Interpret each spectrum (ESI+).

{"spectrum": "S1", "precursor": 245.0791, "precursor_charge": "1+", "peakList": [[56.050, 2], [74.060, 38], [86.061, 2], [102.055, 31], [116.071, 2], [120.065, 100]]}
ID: Small ions: 120.065 C4H10NO3+, 102.055 C4H8NO2+, 74.060 C3H8NO+. Candidate ion formulas, none certain: C6H17N2O6S+, score 0.31. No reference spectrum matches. It comes off at 6.9 min. CE 35.

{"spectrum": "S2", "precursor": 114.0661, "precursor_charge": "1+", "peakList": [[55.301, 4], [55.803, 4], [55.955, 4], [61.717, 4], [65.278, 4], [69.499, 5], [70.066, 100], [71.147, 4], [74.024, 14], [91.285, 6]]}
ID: Composition C4H8N3O+; not identified further. This scan alone may not settle the call. It comes off at 7.4 min. CE 35.

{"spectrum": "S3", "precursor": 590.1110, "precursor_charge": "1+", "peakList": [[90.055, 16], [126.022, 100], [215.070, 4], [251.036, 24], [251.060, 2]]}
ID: Small ions: 90.055 C3H8NO2+. Candidate ion formulas, none certain: C18H30N3O15P2+, score 0.61. Top candidate: [M+H]+ of C18H29N3O15P2. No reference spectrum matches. It comes off at 7.3 min. CE 35.

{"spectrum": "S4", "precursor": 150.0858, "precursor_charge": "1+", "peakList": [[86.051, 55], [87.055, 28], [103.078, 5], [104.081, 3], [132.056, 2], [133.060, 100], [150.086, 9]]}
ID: Neutral losses: NH3 to 133.060. Small ions: 87.055 C3H7N2O+. No formula scored well. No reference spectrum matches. It comes off at 7.4 min. CE 35.

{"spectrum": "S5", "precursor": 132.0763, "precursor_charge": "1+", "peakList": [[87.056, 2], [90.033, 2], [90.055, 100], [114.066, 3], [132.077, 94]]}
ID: [M+H]+ of C4H9N3O2, probably Creatine, CN(CC(=O)O)C(=N)N. Class: Carboxylic acids and derivatives. Estimated probability 0.85. It comes off at 7.4 min. CE 35.
Peaks: 90.055: C3H8NO2+ (loss of CH2N2); 132.077: C4H10N3O2+ precursor
Possible structures for C4H9N3O2 [M+H]+ (probability): Creatine, CN(CC(=O)O)C(=N)N, p=0.85; something else, p=0.15

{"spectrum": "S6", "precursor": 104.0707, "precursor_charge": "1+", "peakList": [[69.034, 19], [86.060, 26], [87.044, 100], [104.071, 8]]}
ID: [M+H]+ of C4H9NO2, probably gamma-Aminobutyric acid, NCCCC(=O)O. Estimated probability 0.75. It comes off at 7.6 min. CE 35.
Peaks: 69.034: C4H5O+ (loss of H2O + NH3); 86.060: C4H8NO+ (loss of H2O); 87.044: C4H7O2+ (loss of NH3); 104.071: C4H10NO2+ precursor
Possible structures for C4H9NO2 [M+H]+ (probability): gamma-Aminobutyric acid, NCCCC(=O)O, p=0.75; something else, p=0.25

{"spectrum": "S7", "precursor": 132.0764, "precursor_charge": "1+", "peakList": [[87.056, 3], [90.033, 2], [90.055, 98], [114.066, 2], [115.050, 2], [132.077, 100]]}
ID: [M+H]+ of C4H9N3O2, probably Creatine, CN(CC(=O)O)C(=N)N. Estimated probability 0.85. It comes off at 7.8 min. CE 35.
Peaks: 90.055: C3H8NO2+ (loss of CH2N2); 132.077: C4H10N3O2+ precursor
Possible structures for C4H9N3O2 [M+H]+ (probability): Creatine, CN(CC(=O)O)C(=N)N, p=0.85; something else, p=0.15

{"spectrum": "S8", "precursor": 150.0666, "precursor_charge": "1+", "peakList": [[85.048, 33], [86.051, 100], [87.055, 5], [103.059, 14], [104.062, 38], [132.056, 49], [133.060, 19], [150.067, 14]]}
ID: Composition C5H10NO4+; not identified further. The selected precursor is its M+2 isotope peak. It comes off at 7.7 min. CE 35.

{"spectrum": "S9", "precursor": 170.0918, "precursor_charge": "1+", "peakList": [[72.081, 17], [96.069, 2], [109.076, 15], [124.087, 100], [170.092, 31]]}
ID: [M+H]+ of C7H11N3O2, probably 1-Methyl-L-histidine, Cn1cnc(CC(N)C(=O)O)c1. Class: Carboxylic acids and derivatives. Estimated probability 0.79. It comes off at 6.9 min. CE 35.
Peaks: 72.081: C4H10N+ (loss of C3H2N2O2); 109.076: C6H9N2+ (loss of CH3NO2); 124.087: C6H10N3+ (loss of CH2O2); 170.092: C7H12N3O2+ precursor
Possible structures for C7H11N3O2 [M+H]+ (probability): 1-Methyl-L-histidine, Cn1cnc(CC(N)C(=O)O)c1, p=0.79; 3-methylhistidine, Cn1cncc1CC(N)C(=O)O, p=0.04; something else, p=0.17

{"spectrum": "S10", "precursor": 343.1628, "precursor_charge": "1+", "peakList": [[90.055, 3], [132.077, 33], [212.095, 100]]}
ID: No formula scored well. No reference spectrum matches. It comes off at 7.3 min. CE 35.

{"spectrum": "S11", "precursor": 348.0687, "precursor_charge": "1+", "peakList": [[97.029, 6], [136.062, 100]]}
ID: [M+H]+ of C10H14N5O7P, probably adenosine 5'-monophosphate, Nc1ncnc2c1ncn2C1OC(COP(=O)(O)O)C(O)C1O. Estimated probability 0.78. It comes off at 7.1 min. CE 35.
Peaks: 97.029: C5H5O2+; 136.062: C5H6N5+ protonated adenine
Possible structures for C10H14N5O7P [M+H]+ (probability): adenosine 5'-monophosphate, Nc1ncnc2c1ncn2C1OC(COP(=O)(O)O)C(O)C1O, p=0.78; 2'-Adenylic acid, Nc1ncnc2c1ncn2C1OC(CO)C(O)C1OP(=O)(O)O, p=0.04; something else, p=0.18

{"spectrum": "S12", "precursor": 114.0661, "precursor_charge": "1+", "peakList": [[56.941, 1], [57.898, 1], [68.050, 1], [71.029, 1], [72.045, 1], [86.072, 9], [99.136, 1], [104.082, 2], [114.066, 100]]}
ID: Tentatively Creatinine, CN1CC(=O)NC1=N (C4H7N3O, [M+H]+). Estimated probability 0.52. It comes off at 7.4 min. CE 35.
Peaks: 72.045: C3H6NO+ (loss of CH2N2); 86.072: C3H8N3+ (loss of CO); 114.066: C4H8N3O+ precursor
Possible structures (probability): Creatinine, CN1CC(=O)NC1=N as [M+H]+, p=0.52; Creatine, CN(CC(=O)O)C(=N)N as [M+H-H2O]+, p=0.12; something else, p=0.36

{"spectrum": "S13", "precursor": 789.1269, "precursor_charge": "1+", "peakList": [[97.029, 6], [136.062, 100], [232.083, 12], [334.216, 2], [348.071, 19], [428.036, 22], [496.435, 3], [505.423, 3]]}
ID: Small ions: 136.062 C5H6N5+, 97.029 C5H5O2+. Often a marker: 136.062 (protonated adenine); isomers are possible. No formula scored well. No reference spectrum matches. It comes off at 7.5 min. CE 35.

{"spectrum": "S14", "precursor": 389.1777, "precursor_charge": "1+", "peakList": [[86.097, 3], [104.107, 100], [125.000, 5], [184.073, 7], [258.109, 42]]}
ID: Small ions: 104.107 C5H14NO+. Often a marker: 104.107 (choline); isomers are possible. Candidate ion formulas, none certain: C17H26N4NaO5+, score 0.11. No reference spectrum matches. It comes off at 7.2 min. CE 35.

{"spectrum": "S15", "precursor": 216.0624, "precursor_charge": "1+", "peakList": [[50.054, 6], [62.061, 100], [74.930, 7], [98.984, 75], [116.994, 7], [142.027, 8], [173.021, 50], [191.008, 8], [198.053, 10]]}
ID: [M+H]+ of C5H14NO6P, probably glycerol-3-phosphoethanolamine, NCCOP(=O)(O)OCC(O)CO. Estimated probability 0.86. It comes off at 7.7 min. CE 35.
Peaks: 62.061: C2H8NO+; 98.984: H4O4P+; 142.027: C2H9NO4P+ (loss of C3H6O2); 173.021: C3H10O6P+ (loss of C2H5N); 198.053: C5H13NO5P+ (loss of H2O)
Possible structures for C5H14NO6P [M+H]+ (probability): glycerol-3-phosphoethanolamine, NCCOP(=O)(O)OCC(O)CO, p=0.86; something else, p=0.14

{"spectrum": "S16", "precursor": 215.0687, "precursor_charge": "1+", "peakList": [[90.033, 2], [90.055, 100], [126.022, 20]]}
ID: Small ions: 90.055 C3H8NO2+. Candidate ion formulas, none certain: C5H15N2O5S+, score 0.20. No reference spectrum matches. It comes off at 7.2 min. CE 35.

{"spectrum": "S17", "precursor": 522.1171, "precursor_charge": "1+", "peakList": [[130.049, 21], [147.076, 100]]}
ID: Small ions: 147.076 C5H11N2O3+, 130.049 C5H8NO3+. No formula scored well. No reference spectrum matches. It comes off at 7.4 min. CE 35.

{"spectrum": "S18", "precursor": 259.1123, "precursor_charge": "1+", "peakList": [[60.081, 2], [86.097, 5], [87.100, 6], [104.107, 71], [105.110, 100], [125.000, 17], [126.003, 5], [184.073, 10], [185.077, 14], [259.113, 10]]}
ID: Composition C8H21NO6P+; not identified further. The selected precursor is its M+1 isotope peak. It comes off at 7.4 min. CE 35.

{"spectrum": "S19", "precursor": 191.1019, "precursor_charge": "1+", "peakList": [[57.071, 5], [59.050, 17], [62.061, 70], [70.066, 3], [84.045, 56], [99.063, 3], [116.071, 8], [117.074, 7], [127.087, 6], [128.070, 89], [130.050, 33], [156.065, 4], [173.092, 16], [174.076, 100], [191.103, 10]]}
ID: Tentatively n5-(2-hydroxyethyl)-l-glutamine, NC(CCC(=O)NCCO)C(=O)O (C7H14N2O4, [M+H]+). Estimated probability 0.64. It comes off at 7.0 min. CE 35.
Peaks: 57.071: C4H9+; 59.050: C3H7O+; 62.061: C2H8NO+; 84.045: C4H6NO+; 116.071: C5H10NO2+ (loss of C2H5NO2); 127.087: C6H11N2O+ (loss of CH2O2 + H2O); 128.070: C6H10NO2+ (loss of CH5NO2); 130.050: C5H8NO3+ (loss of C2H7NO); 173.092: C7H13N2O3+ (loss of H2O); 174.076: C7H12NO4+ (loss of NH3); 191.103: C7H15N2O4+ precursor
Possible structures for C7H14N2O4 [M+H]+ (probability): n5-(2-hydroxyethyl)-l-glutamine, NC(CCC(=O)NCCO)C(=O)O, p=0.64; 2-amino-5-(2-aminoethoxy)-5-oxopentanoic acid, NCCOC(=O)CCC(N)C(=O)O, p=0.12; something else, p=0.24

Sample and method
Species: Mus musculus
MS platform: Thermo Q Exactive Orbitrap
Treatment: 13C-glucose infusion of dam for 3 hours
Material: fetal brain
Time: embryonic day 15
Genotype: wild type dam
Health: normal pregnancy (euglycemic)
Run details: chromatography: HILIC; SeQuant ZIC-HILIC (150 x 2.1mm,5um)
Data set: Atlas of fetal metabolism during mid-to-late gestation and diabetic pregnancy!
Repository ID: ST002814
